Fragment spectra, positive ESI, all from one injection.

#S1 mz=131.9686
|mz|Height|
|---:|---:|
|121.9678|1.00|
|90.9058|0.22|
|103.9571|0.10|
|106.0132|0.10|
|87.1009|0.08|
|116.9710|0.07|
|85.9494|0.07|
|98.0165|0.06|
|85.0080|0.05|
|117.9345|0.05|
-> Reads as inorganic or metal-containing ion. RT = 800 s

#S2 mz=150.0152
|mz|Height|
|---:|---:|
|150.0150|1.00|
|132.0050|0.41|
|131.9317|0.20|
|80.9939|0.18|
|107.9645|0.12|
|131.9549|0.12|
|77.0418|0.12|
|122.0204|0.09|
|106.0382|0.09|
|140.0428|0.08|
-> Losses from the precursor: H2O to 132.0050, CO to 122.0204. RT = 852 s

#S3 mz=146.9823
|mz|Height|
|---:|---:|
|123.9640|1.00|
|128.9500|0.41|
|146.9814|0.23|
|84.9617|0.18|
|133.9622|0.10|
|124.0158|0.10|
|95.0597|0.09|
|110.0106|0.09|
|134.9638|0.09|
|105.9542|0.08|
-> Reads as inorganic or metal-containing ion. RT = 890 s

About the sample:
Species: Mus musculus
MS platform: maXis 4G
Preparation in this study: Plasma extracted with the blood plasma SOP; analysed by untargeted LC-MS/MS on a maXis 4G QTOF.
Group: germ-free mouse
Data set: Nobel twin study blood plasma
Accession: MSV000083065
